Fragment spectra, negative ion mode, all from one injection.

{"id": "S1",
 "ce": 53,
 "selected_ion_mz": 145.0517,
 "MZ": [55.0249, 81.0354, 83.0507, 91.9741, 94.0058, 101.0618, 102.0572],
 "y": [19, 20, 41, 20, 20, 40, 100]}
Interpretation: Precursor loses CO2 to 101.0618. The spectrum may be mixed. tR 2.8 min.

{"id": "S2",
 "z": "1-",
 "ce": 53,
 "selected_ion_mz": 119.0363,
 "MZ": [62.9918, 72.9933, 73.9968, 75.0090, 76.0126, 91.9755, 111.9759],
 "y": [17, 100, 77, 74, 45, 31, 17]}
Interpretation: No confident match or formula. tR 2.8 min.

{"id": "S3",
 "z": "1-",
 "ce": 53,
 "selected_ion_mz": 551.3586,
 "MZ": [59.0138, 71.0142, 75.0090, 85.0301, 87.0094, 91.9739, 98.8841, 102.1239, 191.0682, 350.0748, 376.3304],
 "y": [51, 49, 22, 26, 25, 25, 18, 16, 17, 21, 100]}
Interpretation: Tentative composition C31H51O8-. This scan alone may not settle the call. tR 2.8 min.

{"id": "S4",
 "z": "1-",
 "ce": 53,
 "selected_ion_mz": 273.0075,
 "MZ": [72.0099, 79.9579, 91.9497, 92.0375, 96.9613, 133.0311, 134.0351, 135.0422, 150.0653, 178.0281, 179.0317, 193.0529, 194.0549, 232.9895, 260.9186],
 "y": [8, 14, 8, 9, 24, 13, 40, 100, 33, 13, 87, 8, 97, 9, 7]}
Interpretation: Tentative composition C10H9O7S-. Much of the strong signal is not assigned to this ion. tR 2.9 min.

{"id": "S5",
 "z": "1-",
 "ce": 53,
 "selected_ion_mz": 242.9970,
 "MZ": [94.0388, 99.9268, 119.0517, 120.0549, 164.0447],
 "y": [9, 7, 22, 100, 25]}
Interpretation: Composition C9H7O6S-; not identified further. This scan alone may not settle the call. Much of the strong signal is not assigned to this ion. tR 2.9 min.

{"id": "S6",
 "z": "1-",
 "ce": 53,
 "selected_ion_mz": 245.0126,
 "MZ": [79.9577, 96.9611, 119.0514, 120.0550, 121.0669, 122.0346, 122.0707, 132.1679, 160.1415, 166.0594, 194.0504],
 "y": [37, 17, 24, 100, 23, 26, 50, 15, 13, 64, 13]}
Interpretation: Tentative composition C9H9O6S-. Much of the strong signal is not assigned to this ion. tR 3.1 min.

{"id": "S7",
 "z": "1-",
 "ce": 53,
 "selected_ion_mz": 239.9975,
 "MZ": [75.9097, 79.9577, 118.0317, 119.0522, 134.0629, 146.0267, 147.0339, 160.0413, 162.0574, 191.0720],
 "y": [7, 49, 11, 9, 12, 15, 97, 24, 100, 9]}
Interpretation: Likely formula C9H7NO5S ([M-H]-, ion C9H6NO5S-). This scan alone may not settle the call. (p = 0.90). tR 3.1 min.
Peak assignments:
- 147.0339 C8H5NO2-•
- 160.0413 C9H6NO2-

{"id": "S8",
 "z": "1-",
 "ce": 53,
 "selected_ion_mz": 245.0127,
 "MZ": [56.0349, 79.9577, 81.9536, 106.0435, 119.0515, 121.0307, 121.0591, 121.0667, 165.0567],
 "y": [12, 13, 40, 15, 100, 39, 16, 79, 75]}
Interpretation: Tentative composition C9H9O6S-. This scan alone may not settle the call. (p = 0.71). tR 3.1 min.
Peak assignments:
- 106.0435 C7H6O-•
- 119.0515 C8H7O-
- 121.0307 C7H5O2-
- 121.0667 C8H9O-
- 165.0567 C9H9O3-
Ranked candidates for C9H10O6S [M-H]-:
- 3-(3-Hydroxyphenyl)propionic acid sulfate, O=C(O)CCc1cccc(OS(=O)(=O)O)c1: 0.28
- something else: 0.72

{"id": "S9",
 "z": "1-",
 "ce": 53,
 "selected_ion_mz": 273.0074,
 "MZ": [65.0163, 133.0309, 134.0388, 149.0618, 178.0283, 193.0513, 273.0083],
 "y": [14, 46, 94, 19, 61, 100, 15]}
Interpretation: [M-H]- of C10H10O7S; best candidate, uncertain: ferulic acid 4-sulfate, COc1cc(C=CC(=O)O)ccc1OS(=O)(=O)O. (p = 0.56). tR 3.2 min.
Peak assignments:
- 133.0309 C8H5O2-
- 149.0618 C9H9O2-
- 178.0283 C9H6O4-•
- 193.0513 C10H9O4-
- 273.0083 precursor
Ranked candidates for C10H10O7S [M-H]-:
- ferulic acid 4-sulfate, COc1cc(C=CC(=O)O)ccc1OS(=O)(=O)O: 0.56
- Isoferulic acid 3-sulfate, COc1ccc(C=CC(=O)O)cc1OS(=O)(=O)O: 0.09
- something else: 0.35

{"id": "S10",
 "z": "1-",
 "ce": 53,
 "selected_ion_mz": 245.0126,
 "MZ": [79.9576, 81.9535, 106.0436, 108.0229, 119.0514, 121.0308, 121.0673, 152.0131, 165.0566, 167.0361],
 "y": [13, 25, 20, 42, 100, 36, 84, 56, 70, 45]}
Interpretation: Likely formula C9H10O6S ([M-H]-, ion C9H9O6S-). (p = 0.86). tR 3.3 min.
Peak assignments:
- 106.0436 C7H6O-•
- 108.0229 C6H4O2-•
- 119.0514 C8H7O-
- 121.0308 C7H5O2-
- 165.0566 C9H9O3-
- 167.0361 C8H7O4-
Ranked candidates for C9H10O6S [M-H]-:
- 2-[4-(sulfooxy)phenyl]propanoic acid, CC(C(=O)O)c1ccc(OS(=O)(=O)O)cc1: 0.23
- 3-(3-Hydroxyphenyl)propionic acid sulfate, O=C(O)CCc1cccc(OS(=O)(=O)O)c1: 0.08
- something else: 0.69

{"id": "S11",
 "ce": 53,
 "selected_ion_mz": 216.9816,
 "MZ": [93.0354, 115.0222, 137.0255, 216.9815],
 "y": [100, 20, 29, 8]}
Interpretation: Tentative composition C7H5O6S-. (p = 0.82). tR 3.3 min.
Peak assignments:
- 93.0354 C6H5O-
- 137.0255 C7H5O3-
- 216.9815 precursor

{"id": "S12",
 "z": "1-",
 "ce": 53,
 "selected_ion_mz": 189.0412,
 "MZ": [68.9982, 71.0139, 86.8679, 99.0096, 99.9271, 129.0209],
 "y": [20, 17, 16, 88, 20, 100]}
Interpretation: Precursor loses C2H4O2 to 129.0209. tR 3.4 min.

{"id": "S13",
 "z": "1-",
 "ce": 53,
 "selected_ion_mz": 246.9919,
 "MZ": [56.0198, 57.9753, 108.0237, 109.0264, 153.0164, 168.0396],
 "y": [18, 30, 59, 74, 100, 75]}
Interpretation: Likely formula C8H8O7S ([M-H]-, ion C8H7O7S-). Much of the strong signal is not assigned to this ion. tR 3.4 min.

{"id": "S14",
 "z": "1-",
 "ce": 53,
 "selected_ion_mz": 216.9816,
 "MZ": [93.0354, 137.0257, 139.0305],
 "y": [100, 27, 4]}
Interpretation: Tentative composition C7H5O6S-. (p = 0.80). tR 3.4 min.
Peak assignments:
- 93.0354 C6H5O-
- 137.0257 C7H5O3-
Ranked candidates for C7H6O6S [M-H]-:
- 4-Hydroxybenzoic acid sulfate, O=C(O)c1ccc(OS(=O)(=O)O)cc1: 0.11
- 3-Hydroxybenzoic acid sulfate, O=C(O)c1cccc(OS(=O)(=O)O)c1: 0.10
- something else: 0.79

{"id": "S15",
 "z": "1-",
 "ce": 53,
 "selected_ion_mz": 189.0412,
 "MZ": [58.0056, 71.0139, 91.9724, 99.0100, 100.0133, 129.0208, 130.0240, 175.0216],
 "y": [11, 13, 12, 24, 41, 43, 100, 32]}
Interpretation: Precursor loses C2H4O2 to 129.0208. tR 3.5 min.

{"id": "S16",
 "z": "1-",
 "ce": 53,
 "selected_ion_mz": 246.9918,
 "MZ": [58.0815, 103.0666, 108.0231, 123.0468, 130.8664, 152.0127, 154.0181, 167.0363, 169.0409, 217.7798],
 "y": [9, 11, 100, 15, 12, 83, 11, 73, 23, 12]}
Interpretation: Tentative composition C8H7O7S-. This scan alone may not settle the call. tR 3.5 min.

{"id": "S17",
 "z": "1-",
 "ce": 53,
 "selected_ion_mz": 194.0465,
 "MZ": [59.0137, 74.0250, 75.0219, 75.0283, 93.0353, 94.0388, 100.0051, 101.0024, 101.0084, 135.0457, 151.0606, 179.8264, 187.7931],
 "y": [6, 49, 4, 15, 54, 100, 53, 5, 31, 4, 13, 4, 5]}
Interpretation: Composition C9H8NO4-; not identified further. Much of the strong signal is not assigned to this ion. tR 3.5 min.

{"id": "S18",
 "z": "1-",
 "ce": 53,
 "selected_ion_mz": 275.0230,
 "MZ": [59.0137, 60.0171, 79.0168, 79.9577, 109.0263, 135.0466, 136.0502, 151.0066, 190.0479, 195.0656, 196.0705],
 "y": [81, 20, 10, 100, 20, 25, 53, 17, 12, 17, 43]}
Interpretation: [M-H]- of C10H12O7S; a weak lead is Dihydro-ferulic acid sulfate, COc1cc(CCC(=O)O)ccc1OS(=O)(=O)O or something close to it. tR 3.5 min.

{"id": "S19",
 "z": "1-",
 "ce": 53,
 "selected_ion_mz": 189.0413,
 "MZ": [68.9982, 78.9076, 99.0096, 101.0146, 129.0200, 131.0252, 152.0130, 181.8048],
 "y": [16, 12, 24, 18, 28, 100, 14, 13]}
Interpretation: Precursor loses C2H4O2 to 129.0200. Formula candidates: C8H5N4O2- 0.56. The first would be C8H6N4O2 as [M-H]-. tR 3.6 min.

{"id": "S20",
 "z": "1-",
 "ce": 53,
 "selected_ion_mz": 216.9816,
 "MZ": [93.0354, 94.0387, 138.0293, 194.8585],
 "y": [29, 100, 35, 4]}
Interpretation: Tentative composition C7H5O6S-. This scan alone may not settle the call. Much of the strong signal is not assigned to this ion. tR 3.8 min.

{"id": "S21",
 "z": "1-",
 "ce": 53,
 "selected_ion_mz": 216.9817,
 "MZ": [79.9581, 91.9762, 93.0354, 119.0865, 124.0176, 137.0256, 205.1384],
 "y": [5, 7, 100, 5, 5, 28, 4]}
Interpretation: Tentative composition C7H5O6S-. (p = 0.80). tR 3.8 min.
Peak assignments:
- 93.0354 C6H5O-
- 137.0256 C7H5O3-
Ranked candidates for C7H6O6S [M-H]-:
- 4-Hydroxybenzoic acid sulfate, O=C(O)c1ccc(OS(=O)(=O)O)cc1: 0.11
- 3-Hydroxybenzoic acid sulfate, O=C(O)c1cccc(OS(=O)(=O)O)c1: 0.10
- something else: 0.79

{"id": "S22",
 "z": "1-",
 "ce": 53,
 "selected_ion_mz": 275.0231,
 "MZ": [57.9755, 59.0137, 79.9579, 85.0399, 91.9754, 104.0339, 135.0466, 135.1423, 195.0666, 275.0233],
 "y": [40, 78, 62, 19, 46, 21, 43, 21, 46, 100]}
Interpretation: Likely formula C10H12O7S ([M-H]-, ion C10H11O7S-). (p = 0.87). tR 3.9 min.
Peak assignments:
- 59.0137 C2H3O2-
- 195.0666 C10H11O4-
- 275.0233 precursor
Ranked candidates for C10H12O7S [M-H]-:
- Dihydro-ferulic acid sulfate, COc1cc(CCC(=O)O)ccc1OS(=O)(=O)O: 0.07
- COc1ccc(CCC(=O)O)cc1OS(=O)(=O)O: 0.03
- something else: 0.90

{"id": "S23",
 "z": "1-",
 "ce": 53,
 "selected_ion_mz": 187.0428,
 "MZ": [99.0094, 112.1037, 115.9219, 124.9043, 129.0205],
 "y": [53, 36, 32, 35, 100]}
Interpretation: Tentative composition C8H11O3S-. This scan alone may not settle the call. Much of the strong signal is not assigned to this ion. tR 4.2 min.

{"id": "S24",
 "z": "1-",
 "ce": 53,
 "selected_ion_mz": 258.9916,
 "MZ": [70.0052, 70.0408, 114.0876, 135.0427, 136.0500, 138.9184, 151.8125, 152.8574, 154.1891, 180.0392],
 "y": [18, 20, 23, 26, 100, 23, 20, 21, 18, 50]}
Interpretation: Composition C9H7O7S-; not identified further. This scan alone may not settle the call. Much of the strong signal is not assigned to this ion. tR 4.2 min.

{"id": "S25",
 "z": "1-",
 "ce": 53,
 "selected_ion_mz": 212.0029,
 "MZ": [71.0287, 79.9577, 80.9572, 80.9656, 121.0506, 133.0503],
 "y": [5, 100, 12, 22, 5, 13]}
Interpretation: Reads as inorganic or metal-containing ion. (p = 0.80). tR 4.4 min.

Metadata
Sample origin: Rattus norvegicus
MS platform: Thermo Q Exactive Orbitrap
Preparation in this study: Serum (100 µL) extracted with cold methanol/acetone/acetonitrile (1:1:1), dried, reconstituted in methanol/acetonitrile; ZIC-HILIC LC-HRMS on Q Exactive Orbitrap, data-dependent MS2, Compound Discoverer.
Time: 3 weeks treatment
Material: serum
Treatment: vehicle (saline)
Health: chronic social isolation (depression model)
Run details: group: Chronic social isolation
Project: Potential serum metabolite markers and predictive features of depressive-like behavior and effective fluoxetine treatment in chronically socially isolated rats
